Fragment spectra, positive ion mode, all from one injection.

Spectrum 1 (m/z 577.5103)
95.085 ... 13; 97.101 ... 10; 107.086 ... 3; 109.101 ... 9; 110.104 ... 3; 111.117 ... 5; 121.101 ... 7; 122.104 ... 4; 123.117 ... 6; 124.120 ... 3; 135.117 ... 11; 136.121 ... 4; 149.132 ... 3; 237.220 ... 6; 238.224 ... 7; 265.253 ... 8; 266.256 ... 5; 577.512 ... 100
Fragments with one fitting formula: 149.132 C11H17+, 135.117 C10H15+, 123.117 C9H15+, 121.101 C9H13+, 111.117 C8H15+, 109.101 C8H13+, 107.086 C8H11+, 97.101 C7H13+, 95.085 C7H11+. Formula candidates: C38H70ClO+, score 0.09. Retention 43.8 min.

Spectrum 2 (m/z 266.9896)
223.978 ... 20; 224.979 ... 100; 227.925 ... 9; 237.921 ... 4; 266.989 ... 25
Likely inorganic or metal-containing ion. Estimated probability 0.80. Retention 43.8 min.

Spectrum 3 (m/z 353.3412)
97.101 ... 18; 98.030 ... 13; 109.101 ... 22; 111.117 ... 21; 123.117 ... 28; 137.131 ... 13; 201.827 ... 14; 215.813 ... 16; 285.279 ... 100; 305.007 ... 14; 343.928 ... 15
C23H45O2+; most likely C23H44O2 as [M+H]+. No structure assigned. Estimated probability 0.85. Retention 44.7 min.
Peak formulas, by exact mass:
- 97.101 C7H13+
- 109.101 C8H13+
- 111.117 C8H15+
- 123.117 C9H15+
- 285.279 C18H37O2+ loss of C5H8

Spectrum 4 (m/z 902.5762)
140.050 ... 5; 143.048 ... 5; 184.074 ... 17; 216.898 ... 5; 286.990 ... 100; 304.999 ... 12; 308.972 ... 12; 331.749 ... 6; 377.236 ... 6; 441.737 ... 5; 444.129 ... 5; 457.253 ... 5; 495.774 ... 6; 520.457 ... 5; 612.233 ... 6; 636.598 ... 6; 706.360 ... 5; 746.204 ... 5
Best ion formula, uncertain: C47H85NO13P+. This ion alone may not settle the call. Estimated probability 0.62. Retention 45.0 min.
Peak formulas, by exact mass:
- 143.048 C10H7O+
- 184.074 C5H15NO4P+
- 286.990 C9H5NO10+•
- 444.129 C22H22NO9+
- 457.253 C34H33O+
- 520.457 C29H62NO6+

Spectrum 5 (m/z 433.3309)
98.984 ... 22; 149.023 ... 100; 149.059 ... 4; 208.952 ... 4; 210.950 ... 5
Best ion formula, uncertain: C27H45O4+. Estimated probability 0.58. Retention 45.4 min.
Structure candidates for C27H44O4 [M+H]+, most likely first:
- 2-O-decyl 1-O-nonyl benzene-1,2-dicarboxylate, CCCCCCCCCCOC(=O)c1ccccc1C(=O)OCCCCCCCCC: 0.16
- none of these: 0.84
Peak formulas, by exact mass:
- 149.023 C8H5O3+

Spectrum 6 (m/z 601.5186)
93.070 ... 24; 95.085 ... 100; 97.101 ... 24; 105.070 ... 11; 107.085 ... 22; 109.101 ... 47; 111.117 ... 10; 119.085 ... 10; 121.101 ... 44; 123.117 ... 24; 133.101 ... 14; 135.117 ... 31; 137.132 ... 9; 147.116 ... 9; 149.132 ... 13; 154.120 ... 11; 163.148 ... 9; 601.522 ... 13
C39H69O4+; most likely C39H70O5 as [M+H-H2O]+. No structure assigned. Estimated probability 0.81. Retention 45.9 min.
Peak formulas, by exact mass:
- 93.070 C7H9+
- 95.085 C7H11+
- 97.101 C7H13+
- 105.070 C8H9+
- 107.085 C8H11+
- 109.101 C8H13+
- 111.117 C8H15+
- 119.085 C9H11+
- 121.101 C9H13+
- 123.117 C9H15+
- 133.101 C10H13+
- 135.117 C10H15+
- 137.132 C10H17+
- 147.116 C11H15+
- 149.132 C11H17+
- 163.148 C12H19+
- 601.522 C39H69O4+ (precursor)

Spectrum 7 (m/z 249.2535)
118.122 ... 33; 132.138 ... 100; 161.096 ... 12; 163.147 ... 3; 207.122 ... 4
Fragments with one fitting formula: 132.138 C7H18NO+, 118.122 C6H16NO+. Retention 46.0 min.

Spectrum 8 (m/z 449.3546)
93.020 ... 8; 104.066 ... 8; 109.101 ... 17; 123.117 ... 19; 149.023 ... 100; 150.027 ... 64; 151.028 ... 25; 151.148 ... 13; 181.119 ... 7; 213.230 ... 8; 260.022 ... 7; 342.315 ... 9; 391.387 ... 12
Fragments with one fitting formula: 151.148 C11H19+, 123.117 C9H15+, 109.101 C8H13+. Retention 46.5 min.

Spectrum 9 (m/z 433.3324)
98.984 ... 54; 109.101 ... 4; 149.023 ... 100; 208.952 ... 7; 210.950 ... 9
Best ion formula, uncertain: C27H45O4+. Estimated probability 0.58. Retention 46.6 min.
Structure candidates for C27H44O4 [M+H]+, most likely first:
- 2-O-decyl 1-O-nonyl benzene-1,2-dicarboxylate, CCCCCCCCCCOC(=O)c1ccccc1C(=O)OCCCCCCCCC: 0.16
- none of these: 0.84
Peak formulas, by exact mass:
- 149.023 C8H5O3+

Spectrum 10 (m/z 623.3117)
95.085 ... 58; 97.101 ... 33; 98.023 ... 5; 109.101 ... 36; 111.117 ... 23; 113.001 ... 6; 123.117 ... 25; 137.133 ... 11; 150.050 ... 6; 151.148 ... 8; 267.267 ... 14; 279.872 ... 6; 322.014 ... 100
Fragments with one fitting formula: 151.148 C11H19+, 123.117 C9H15+, 111.117 C8H15+, 109.101 C8H13+, 97.101 C7H13+, 95.085 C7H11+. Retention 46.7 min.

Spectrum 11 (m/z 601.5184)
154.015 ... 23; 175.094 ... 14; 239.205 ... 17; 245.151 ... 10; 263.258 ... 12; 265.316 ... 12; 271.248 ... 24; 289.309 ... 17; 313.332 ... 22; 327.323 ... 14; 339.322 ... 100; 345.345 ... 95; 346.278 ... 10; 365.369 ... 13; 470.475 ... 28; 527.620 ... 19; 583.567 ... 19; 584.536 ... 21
The ion is C39H69O4+. This scan alone may not settle the call. Some main peaks are unassigned, so the spectrum may be mixed. Retention 47.1 min.

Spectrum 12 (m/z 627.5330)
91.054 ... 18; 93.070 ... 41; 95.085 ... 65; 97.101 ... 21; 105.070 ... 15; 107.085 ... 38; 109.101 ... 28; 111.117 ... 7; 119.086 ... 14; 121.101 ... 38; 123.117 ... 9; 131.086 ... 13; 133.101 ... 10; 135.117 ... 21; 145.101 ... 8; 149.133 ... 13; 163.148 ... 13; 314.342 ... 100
Best ion formula, uncertain: C41H71O4+. Estimated probability 0.82. Retention 47.3 min.
Peak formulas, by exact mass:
- 91.054 C7H7+
- 93.070 C7H9+
- 95.085 C7H11+
- 97.101 C7H13+
- 105.070 C8H9+
- 107.085 C8H11+
- 109.101 C8H13+
- 111.117 C8H15+
- 119.086 C9H11+
- 121.101 C9H13+
- 123.117 C9H15+
- 131.086 C10H11+
- 133.101 C10H13+
- 135.117 C10H15+
- 145.101 C11H13+
- 149.133 C11H17+
- 163.148 C12H19+

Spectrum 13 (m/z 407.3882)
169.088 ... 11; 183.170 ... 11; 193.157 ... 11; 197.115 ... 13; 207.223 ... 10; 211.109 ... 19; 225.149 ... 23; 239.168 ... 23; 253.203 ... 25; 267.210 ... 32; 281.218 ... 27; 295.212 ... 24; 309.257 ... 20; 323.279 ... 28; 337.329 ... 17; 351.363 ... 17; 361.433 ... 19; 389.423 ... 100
The ion is C27H51O2+. This scan alone may not settle the call. Some main peaks are unassigned, so the spectrum may be mixed. Retention 47.8 min.

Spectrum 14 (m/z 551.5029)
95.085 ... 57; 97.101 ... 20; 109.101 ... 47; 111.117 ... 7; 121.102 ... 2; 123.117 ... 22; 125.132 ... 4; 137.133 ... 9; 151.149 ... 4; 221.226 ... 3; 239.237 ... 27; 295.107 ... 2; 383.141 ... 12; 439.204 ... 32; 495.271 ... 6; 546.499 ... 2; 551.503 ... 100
The ion is C35H67O4+. Estimated probability 1.00. Retention 48.0 min.
Peak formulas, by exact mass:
- 95.085 C7H11+
- 97.101 C7H13+
- 109.101 C8H13+
- 111.117 C8H15+
- 123.117 C9H15+
- 125.132 C9H17+
- 137.133 C10H17+
- 151.149 C11H19+
- 221.226 C16H29+
- 239.237 C16H31O+
- 551.503 C35H67O4+ (precursor)

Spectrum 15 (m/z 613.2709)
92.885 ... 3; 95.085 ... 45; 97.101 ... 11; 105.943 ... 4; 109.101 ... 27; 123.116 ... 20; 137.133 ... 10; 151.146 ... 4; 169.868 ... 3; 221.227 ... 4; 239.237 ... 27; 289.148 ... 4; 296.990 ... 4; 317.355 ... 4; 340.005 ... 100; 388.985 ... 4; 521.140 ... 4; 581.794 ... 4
Fragments with one fitting formula: 137.133 C10H17+, 123.116 C9H15+, 109.101 C8H13+, 97.101 C7H13+, 95.085 C7H11+. Formula candidates: C27H41N4O12+, score 0.10. Retention 48.6 min.

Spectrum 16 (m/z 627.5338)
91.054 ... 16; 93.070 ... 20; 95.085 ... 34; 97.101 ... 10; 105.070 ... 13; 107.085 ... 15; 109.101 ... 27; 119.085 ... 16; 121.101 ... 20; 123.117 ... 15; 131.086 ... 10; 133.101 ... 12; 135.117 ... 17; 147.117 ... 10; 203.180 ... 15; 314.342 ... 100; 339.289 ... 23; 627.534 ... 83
Best ion formula, uncertain: C41H71O4+. Estimated probability 0.82. Retention 48.8 min.
Peak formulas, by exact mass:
- 91.054 C7H7+
- 93.070 C7H9+
- 95.085 C7H11+
- 97.101 C7H13+
- 105.070 C8H9+
- 107.085 C8H11+
- 109.101 C8H13+
- 119.085 C9H11+
- 121.101 C9H13+
- 123.117 C9H15+
- 131.086 C10H11+
- 133.101 C10H13+
- 135.117 C10H15+
- 147.117 C11H15+
- 203.180 C15H23+
- 339.289 C21H39O3+
- 627.534 C41H71O4+ (precursor)

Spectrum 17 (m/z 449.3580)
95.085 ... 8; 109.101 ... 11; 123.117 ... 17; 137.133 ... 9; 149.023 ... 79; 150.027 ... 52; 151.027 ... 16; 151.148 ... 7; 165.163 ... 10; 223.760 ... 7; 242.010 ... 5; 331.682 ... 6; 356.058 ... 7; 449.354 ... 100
Fragments with one fitting formula: 165.163 C12H21+, 151.148 C11H19+, 123.117 C9H15+, 109.101 C8H13+. Retention 48.8 min.

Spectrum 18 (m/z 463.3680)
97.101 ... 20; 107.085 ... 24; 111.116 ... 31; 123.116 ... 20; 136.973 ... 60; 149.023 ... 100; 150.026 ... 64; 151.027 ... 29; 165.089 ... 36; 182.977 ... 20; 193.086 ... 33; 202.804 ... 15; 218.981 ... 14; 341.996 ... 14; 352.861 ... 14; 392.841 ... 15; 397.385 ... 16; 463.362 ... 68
Fragments with one fitting formula: 123.116 C9H15+, 111.116 C8H15+, 107.085 C8H11+, 97.101 C7H13+. Retention 49.1 min.

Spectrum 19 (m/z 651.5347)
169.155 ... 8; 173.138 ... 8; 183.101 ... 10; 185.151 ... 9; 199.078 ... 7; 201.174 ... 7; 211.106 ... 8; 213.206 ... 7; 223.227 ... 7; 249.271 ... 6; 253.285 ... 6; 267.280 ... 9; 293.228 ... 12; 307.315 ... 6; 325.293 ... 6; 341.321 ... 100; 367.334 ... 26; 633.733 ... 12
Best ion formula, uncertain: C43H71O4+. Estimated probability 0.59. Retention 49.3 min.
Peak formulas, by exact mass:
- 183.101 C10H15O3+
- 341.321 C25H41+
- 367.334 C27H43+

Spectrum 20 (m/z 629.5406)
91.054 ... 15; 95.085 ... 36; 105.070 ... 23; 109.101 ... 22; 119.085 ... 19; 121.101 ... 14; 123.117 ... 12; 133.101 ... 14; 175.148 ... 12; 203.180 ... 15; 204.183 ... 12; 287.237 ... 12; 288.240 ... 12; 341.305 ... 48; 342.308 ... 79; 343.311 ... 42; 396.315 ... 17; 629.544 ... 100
Best ion formula, uncertain: C41H71O4+. Class: Glycerolipids. The selected precursor is its M+2 isotope peak. Estimated probability 0.83. Retention 49.9 min.

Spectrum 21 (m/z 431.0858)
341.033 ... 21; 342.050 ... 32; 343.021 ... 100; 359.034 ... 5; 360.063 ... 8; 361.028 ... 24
No confident match or formula. Retention 51.0 min.

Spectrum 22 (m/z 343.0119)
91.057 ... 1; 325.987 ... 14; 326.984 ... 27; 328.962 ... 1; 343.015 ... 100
Likely inorganic or metal-containing ion. Estimated probability 0.80. Retention 51.1 min.

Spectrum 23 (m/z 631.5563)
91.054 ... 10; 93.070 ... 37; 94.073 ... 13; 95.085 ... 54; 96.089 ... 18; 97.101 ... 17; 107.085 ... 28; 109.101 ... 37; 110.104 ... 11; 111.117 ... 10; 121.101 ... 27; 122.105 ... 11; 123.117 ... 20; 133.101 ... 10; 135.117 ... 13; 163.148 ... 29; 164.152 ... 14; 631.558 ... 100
Fragments with one fitting formula: 163.148 C12H19+, 135.117 C10H15+, 133.101 C10H13+, 123.117 C9H15+, 121.101 C9H13+, 111.117 C8H15+, 109.101 C8H13+, 107.085 C8H11+, 97.101 C7H13+, 95.085 C7H11+, 93.070 C7H9+, 91.054 C7H7+. Often a marker: 91.054 (benzyl or tropylium); isomers are possible. Formula candidates: C43H71N2O+, score 0.09. Retention 51.5 min.

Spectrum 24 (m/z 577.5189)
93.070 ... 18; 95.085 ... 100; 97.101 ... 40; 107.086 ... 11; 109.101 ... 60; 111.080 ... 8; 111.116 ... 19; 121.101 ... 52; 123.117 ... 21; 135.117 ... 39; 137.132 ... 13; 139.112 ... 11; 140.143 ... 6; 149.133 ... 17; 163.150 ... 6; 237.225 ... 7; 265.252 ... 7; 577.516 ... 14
C37H69O4+; most likely C37H70O5 as [M+H-H2O]+. No structure assigned. Estimated probability 0.92. Retention 52.0 min.
Peak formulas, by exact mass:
- 93.070 C7H9+
- 95.085 C7H11+
- 97.101 C7H13+
- 107.086 C8H11+
- 109.101 C8H13+
- 111.080 C7H11O+
- 111.116 C8H15+
- 121.101 C9H13+
- 123.117 C9H15+
- 135.117 C10H15+
- 137.132 C10H17+
- 139.112 C9H15O+
- 149.133 C11H17+
- 265.252 C18H33O+
- 577.516 C37H69O4+ (precursor)

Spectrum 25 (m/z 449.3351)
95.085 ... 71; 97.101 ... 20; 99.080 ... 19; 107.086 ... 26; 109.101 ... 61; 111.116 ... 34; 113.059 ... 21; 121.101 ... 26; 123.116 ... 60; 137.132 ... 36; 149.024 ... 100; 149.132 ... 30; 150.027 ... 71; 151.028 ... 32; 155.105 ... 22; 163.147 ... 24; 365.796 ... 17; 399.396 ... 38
Fragments with one fitting formula: 163.147 C12H19+, 149.132 C11H17+, 137.132 C10H17+, 123.116 C9H15+, 121.101 C9H13+, 111.116 C8H15+, 109.101 C8H13+, 99.080 C6H11O+, 97.101 C7H13+, 95.085 C7H11+. Retention 52.2 min.

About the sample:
Organism or sample type: Homo sapiens
MS platform: LTQ Orbitrap Velos
Study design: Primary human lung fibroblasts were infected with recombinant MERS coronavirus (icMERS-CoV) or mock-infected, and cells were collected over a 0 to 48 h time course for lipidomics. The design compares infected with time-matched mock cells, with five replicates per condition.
Time: 36 h
Material: primary lung fibroblasts
Method: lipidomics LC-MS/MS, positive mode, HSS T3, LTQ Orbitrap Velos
Treatment: icMERS-CoV infection
Data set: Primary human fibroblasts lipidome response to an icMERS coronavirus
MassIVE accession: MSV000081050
